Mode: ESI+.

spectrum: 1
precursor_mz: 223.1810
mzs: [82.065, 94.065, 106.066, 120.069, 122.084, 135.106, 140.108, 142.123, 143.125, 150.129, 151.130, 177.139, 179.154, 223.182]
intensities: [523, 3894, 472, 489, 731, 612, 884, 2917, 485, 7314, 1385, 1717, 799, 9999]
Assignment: Best ion formula, uncertain: C13H23N2O+. Estimated probability 0.59. Elutes at 169 s.
Annotated peaks: m/z 82.065 C5H8N+; m/z 94.065 C6H8N+; m/z 122.084 C7H10N2+•; m/z 140.108 C8H14NO+; m/z 142.123 C8H16NO+; m/z 177.139 C11H17N2+; m/z 179.154 C11H19N2+; m/z 223.182 precursor
Ranked candidates for C13H22N2O [M+H]+: N'-Methylammodendrine, CC(=O)N1C=C(C2CCCCN2C)CCC1, p=0.19; not listed, p=0.81

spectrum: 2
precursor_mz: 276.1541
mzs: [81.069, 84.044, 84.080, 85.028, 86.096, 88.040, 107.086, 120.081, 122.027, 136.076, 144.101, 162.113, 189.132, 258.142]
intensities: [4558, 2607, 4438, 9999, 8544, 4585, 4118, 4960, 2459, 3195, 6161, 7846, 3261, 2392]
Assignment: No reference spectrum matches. Formula: undetermined. Precursor loses H2O to 258.142. Fragments with one fitting formula: 120.081 C8H10N+, 107.086 C8H11+, 86.096 C5H12N+, 85.028 C4H5O2+, 84.080 C5H10N+, 84.044 C4H6NO+, 81.069 C6H9+. Often a marker: 120.081 (phenylalanine immonium), 86.096 (leucine or isoleucine immonium), 84.080 (lysine or pipecolate immonium); isomers are possible. Elutes at 157 s.

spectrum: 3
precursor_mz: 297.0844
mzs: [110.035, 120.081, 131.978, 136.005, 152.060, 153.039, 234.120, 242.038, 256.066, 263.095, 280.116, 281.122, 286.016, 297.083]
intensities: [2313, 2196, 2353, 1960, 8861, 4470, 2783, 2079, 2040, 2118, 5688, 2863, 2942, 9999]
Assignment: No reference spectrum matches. Formula: undetermined. Precursor loses H2S to 263.095. Fragments with one fitting formula: 120.081 C8H10N+, 110.035 C4H4N3O+. Often a marker: 120.081 (phenylalanine immonium); isomers are possible. Elutes at 130 s.

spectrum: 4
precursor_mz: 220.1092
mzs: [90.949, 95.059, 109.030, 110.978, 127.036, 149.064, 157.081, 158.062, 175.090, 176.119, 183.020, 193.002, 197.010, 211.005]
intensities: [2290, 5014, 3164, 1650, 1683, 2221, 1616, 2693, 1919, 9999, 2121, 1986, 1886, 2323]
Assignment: Best ion formula, uncertain: C11H14N3O2+. This spectrum alone may not be enough to confirm it. Some main peaks are unassigned, so the spectrum may be mixed. Elutes at 90 s.

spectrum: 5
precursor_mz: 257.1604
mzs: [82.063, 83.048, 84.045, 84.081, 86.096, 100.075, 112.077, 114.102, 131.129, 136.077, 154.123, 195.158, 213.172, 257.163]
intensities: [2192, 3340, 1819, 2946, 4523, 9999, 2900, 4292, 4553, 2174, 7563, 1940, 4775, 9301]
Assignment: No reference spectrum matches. Formula: undetermined. Fragments with one fitting formula: 154.123 C9H16NO+, 131.129 C5H15N4+, 114.102 C5H12N3+, 86.096 C5H12N+, 84.081 C5H10N+, 84.045 C4H6NO+. Often a marker: 86.096 (leucine or isoleucine immonium), 84.081 (lysine or pipecolate immonium), 84.045 (glutamate or glutamine fragment); isomers are possible. Elutes at 154 s.

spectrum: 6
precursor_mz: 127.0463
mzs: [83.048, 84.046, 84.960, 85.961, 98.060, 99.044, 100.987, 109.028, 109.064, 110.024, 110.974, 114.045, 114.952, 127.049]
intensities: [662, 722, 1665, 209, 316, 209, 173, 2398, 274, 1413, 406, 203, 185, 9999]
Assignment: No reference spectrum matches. Formula: undetermined. Elutes at 42 s.

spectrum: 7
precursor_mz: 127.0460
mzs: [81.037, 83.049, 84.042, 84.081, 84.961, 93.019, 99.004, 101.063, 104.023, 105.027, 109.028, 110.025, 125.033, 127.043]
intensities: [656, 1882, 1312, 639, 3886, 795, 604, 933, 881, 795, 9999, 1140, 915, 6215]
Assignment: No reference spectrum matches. Formula: undetermined. Elutes at 88 s.

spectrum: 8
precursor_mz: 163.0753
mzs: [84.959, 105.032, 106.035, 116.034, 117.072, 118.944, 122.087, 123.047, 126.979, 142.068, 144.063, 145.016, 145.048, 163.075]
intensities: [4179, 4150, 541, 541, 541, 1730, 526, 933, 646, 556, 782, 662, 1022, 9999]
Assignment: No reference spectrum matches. Formula: undetermined. Elutes at 44 s.

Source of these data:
Species: Homo sapiens
Acquired on: maXis
Study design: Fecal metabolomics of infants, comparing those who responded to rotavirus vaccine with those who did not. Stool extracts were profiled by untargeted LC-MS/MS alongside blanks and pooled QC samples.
Sample: treatment: antibiotic use: <1 month; material: stool; clinical group: rotavirus vaccine non-responder; cesarean delivery: No; extract: 90% ethanol
Title: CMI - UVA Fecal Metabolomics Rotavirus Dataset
Tags: CMI, GNPS, Fecal, Metabolomics
Accession: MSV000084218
